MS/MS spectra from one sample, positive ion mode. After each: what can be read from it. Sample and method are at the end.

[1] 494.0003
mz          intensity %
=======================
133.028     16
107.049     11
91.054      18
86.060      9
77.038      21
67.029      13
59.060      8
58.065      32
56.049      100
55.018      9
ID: Low-mass fragments fit 107.049 C7H7O+, 91.054 C7H7+, 86.060 C4H8NO+, 77.038 C6H5+, 59.060 C2H7N2+, 58.065 C3H8N+, 56.049 C3H6N+, 55.018 C3H3O+. Possible markers: 91.054 (benzyl or tropylium). No formula scored well. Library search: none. Observed at 0.9 min.

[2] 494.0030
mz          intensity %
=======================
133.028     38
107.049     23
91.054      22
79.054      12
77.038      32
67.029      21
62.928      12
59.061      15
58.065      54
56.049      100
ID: Low-mass fragments fit 107.049 C7H7O+, 91.054 C7H7+, 79.054 C6H7+, 77.038 C6H5+, 59.061 C2H7N2+, 58.065 C3H8N+. Possible markers: 91.054 (benzyl or tropylium). No formula scored well. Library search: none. Observed at 0.9 min.

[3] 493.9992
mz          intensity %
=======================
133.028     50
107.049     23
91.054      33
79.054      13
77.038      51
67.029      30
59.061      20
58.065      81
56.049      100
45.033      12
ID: Low-mass fragments fit 107.049 C7H7O+, 91.054 C7H7+, 77.038 C6H5+, 59.061 C2H7N2+, 58.065 C3H8N+, 56.049 C3H6N+. Possible markers: 91.054 (benzyl or tropylium). No formula scored well. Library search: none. Observed at 0.9 min.

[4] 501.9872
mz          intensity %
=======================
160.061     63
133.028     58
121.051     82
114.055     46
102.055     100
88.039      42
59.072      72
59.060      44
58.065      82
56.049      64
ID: Low-mass fragments fit 160.061 C6H10NO4+, 114.055 C5H8NO2+, 102.055 C4H8NO2+, 88.039 C3H6NO2+, 59.060 C2H7N2+, 58.065 C3H8N+. No formula scored well. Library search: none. Observed at 0.9 min.

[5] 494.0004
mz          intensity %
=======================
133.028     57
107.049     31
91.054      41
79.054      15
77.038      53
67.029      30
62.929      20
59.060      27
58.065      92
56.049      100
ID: Low-mass fragments fit 107.049 C7H7O+, 91.054 C7H7+, 77.038 C6H5+, 67.029 C3H3N2+, 59.060 C2H7N2+, 58.065 C3H8N+, 56.049 C3H6N+. Possible markers: 91.054 (benzyl or tropylium). No formula scored well. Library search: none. Observed at 0.9 min.

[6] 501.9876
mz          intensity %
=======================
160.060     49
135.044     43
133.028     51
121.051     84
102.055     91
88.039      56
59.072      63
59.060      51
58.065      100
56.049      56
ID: Low-mass fragments fit 160.060 C6H10NO4+, 102.055 C4H8NO2+, 88.039 C3H6NO2+, 59.060 C2H7N2+, 58.065 C3H8N+. No formula scored well. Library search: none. Observed at 0.9 min.

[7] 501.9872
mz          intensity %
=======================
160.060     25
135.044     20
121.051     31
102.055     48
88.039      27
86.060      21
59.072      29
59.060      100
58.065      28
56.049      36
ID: Low-mass fragments fit 160.060 C6H10NO4+, 102.055 C4H8NO2+, 88.039 C3H6NO2+, 86.060 C4H8NO+, 59.060 C2H7N2+, 58.065 C3H8N+. No formula scored well. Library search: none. Observed at 0.9 min.

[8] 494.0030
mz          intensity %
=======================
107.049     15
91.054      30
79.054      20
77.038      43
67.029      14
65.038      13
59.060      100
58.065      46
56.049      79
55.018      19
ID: Low-mass fragments fit 107.049 C7H7O+, 91.054 C7H7+, 79.054 C6H7+, 77.038 C6H5+, 65.038 C5H5+, 59.060 C2H7N2+, 58.065 C3H8N+, 55.018 C3H3O+. Possible markers: 91.054 (benzyl or tropylium). No formula scored well. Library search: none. Observed at 0.9 min.

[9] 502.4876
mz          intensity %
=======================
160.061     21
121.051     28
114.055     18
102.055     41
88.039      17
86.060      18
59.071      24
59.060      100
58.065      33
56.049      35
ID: Low-mass fragments fit 160.061 C6H10NO4+, 114.055 C5H8NO2+, 102.055 C4H8NO2+, 88.039 C3H6NO2+, 86.060 C4H8NO+, 59.060 C2H7N2+, 58.065 C3H8N+. No formula scored well. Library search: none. Observed at 1.0 min.

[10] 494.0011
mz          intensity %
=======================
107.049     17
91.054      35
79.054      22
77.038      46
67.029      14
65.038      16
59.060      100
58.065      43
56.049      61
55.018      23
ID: Low-mass fragments fit 107.049 C7H7O+, 91.054 C7H7+, 79.054 C6H7+, 77.038 C6H5+, 67.029 C3H3N2+, 65.038 C5H5+, 59.060 C2H7N2+, 58.065 C3H8N+, 55.018 C3H3O+. Possible markers: 91.054 (benzyl or tropylium). No formula scored well. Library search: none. Observed at 1.0 min.

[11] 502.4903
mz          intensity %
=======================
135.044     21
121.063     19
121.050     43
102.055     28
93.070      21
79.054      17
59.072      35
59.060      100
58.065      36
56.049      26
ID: Low-mass fragments fit 102.055 C4H8NO2+, 93.070 C7H9+, 79.054 C6H7+, 59.060 C2H7N2+, 58.065 C3H8N+. No formula scored well. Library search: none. Observed at 1.0 min.

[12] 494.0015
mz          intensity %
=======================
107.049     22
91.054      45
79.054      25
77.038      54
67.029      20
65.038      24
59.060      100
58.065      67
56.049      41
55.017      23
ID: Low-mass fragments fit 107.049 C7H7O+, 91.054 C7H7+, 79.054 C6H7+, 77.038 C6H5+, 67.029 C3H3N2+, 65.038 C5H5+, 59.060 C2H7N2+, 58.065 C3H8N+, 55.017 C3H3O+. Possible markers: 91.054 (benzyl or tropylium). No formula scored well. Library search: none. Observed at 1.0 min.

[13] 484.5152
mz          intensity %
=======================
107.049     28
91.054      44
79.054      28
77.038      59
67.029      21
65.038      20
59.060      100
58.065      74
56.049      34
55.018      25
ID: Low-mass fragments fit 107.049 C7H7O+, 91.054 C7H7+, 79.054 C6H7+, 77.038 C6H5+, 67.029 C3H3N2+, 65.038 C5H5+, 59.060 C2H7N2+, 58.065 C3H8N+, 56.049 C3H6N+, 55.018 C3H3O+. Possible markers: 91.054 (benzyl or tropylium). No formula scored well. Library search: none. Observed at 1.0 min.

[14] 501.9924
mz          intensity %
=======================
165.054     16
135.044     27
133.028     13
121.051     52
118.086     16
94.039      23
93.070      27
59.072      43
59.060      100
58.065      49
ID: Low-mass fragments fit 118.086 C5H12NO2+, 93.070 C7H9+, 59.060 C2H7N2+, 58.065 C3H8N+. No formula scored well. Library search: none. Observed at 1.0 min.

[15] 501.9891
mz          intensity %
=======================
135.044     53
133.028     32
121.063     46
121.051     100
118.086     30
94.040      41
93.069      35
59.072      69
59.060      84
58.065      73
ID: Low-mass fragments fit 118.086 C5H12NO2+, 94.040 C4H4N3+, 59.060 C2H7N2+, 58.065 C3H8N+. No formula scored well. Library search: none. Observed at 1.0 min.

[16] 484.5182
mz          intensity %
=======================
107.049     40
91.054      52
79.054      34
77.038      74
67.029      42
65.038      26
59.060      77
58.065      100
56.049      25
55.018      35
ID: Low-mass fragments fit 107.049 C7H7O+, 91.054 C7H7+, 79.054 C6H7+, 77.038 C6H5+, 65.038 C5H5+, 59.060 C2H7N2+, 58.065 C3H8N+, 55.018 C3H3O+. Possible markers: 91.054 (benzyl or tropylium). No formula scored well. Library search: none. Observed at 1.0 min.

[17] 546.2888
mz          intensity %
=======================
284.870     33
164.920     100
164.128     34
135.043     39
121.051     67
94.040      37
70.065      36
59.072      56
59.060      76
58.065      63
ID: Low-mass fragments fit 164.128 C7H18NO3+, 94.040 C4H4N3+, 70.065 C4H8N+, 59.060 C2H7N2+, 58.065 C3H8N+. Possible markers: 70.065 (proline immonium). No formula scored well. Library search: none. Observed at 1.1 min.

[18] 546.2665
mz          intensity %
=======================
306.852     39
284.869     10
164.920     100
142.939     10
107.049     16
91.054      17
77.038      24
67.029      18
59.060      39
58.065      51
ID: Low-mass fragments fit 107.049 C7H7O+, 91.054 C7H7+, 67.029 C3H3N2+, 59.060 C2H7N2+, 58.065 C3H8N+. Possible markers: 91.054 (benzyl or tropylium). No formula scored well. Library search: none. Observed at 1.1 min.

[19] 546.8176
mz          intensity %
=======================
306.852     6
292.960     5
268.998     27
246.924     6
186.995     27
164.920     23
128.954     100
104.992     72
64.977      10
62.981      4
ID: Likely inorganic or metal-containing ion. Observed at 1.5 min.

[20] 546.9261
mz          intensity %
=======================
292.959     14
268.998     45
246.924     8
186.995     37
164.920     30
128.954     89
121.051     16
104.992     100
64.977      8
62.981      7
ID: No formula scored well. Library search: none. Observed at 1.5 min.

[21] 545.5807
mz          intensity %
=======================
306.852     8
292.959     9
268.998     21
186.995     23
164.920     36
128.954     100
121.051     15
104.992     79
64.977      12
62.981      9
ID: No formula scored well. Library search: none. Observed at 1.6 min.

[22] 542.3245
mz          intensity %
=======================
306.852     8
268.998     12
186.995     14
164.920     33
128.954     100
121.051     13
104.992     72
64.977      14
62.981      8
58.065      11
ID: Low-mass fragments fit 58.065 C3H8N+. No formula scored well. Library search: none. Observed at 1.6 min.

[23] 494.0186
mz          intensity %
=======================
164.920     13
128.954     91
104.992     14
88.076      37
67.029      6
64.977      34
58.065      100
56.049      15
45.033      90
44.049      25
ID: Low-mass fragments fit 88.076 C4H10NO+, 67.029 C3H3N2+, 58.065 C3H8N+, 56.049 C3H6N+. No formula scored well. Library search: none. Observed at 1.9 min.

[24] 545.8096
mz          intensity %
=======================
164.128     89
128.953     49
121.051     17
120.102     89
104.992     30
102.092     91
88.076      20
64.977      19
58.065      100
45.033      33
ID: Low-mass fragments fit 164.128 C7H18NO3+, 120.102 C5H14NO2+, 102.092 C5H12NO+, 88.076 C4H10NO+, 58.065 C3H8N+. No formula scored well. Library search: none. Observed at 1.9 min.

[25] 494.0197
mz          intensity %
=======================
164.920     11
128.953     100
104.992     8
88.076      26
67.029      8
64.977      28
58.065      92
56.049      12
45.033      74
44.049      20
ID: Low-mass fragments fit 88.076 C4H10NO+, 58.065 C3H8N+, 56.049 C3H6N+. No formula scored well. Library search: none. Observed at 2.0 min.

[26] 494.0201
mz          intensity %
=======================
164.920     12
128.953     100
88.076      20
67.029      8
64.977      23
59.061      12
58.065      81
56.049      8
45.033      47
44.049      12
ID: Low-mass fragments fit 88.076 C4H10NO+, 67.029 C3H3N2+, 59.061 C2H7N2+, 58.065 C3H8N+, 56.049 C3H6N+. No formula scored well. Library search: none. Observed at 2.0 min.

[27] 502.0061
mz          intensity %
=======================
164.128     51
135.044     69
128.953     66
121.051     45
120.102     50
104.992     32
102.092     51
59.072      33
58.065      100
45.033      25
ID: Low-mass fragments fit 164.128 C7H18NO3+, 120.102 C5H14NO2+, 102.092 C5H12NO+, 58.065 C3H8N+, 45.033 C2H5O+. No formula scored well. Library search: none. Observed at 2.0 min.

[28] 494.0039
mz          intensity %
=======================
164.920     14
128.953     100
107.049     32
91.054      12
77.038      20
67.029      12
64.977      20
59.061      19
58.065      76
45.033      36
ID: Low-mass fragments fit 107.049 C7H7O+, 91.054 C7H7+, 77.038 C6H5+, 59.061 C2H7N2+, 58.065 C3H8N+, 45.033 C2H5O+. Formula candidates: C14H19NNaO11P2S+ (score 0.12, explains 70%). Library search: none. Observed at 2.1 min.

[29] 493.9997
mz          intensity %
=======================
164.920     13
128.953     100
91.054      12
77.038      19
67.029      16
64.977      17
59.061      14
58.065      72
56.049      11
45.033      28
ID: Low-mass fragments fit 91.054 C7H7+, 77.038 C6H5+, 67.029 C3H3N2+, 59.061 C2H7N2+, 58.065 C3H8N+. No formula scored well. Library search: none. Observed at 2.1 min.

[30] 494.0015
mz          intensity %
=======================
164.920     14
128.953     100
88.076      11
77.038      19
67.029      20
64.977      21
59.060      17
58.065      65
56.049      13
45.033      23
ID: Low-mass fragments fit 88.076 C4H10NO+, 77.038 C6H5+, 67.029 C3H3N2+, 59.060 C2H7N2+, 58.065 C3H8N+, 56.049 C3H6N+. No formula scored well. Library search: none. Observed at 2.1 min.

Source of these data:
Species named by the depositors: Water
Study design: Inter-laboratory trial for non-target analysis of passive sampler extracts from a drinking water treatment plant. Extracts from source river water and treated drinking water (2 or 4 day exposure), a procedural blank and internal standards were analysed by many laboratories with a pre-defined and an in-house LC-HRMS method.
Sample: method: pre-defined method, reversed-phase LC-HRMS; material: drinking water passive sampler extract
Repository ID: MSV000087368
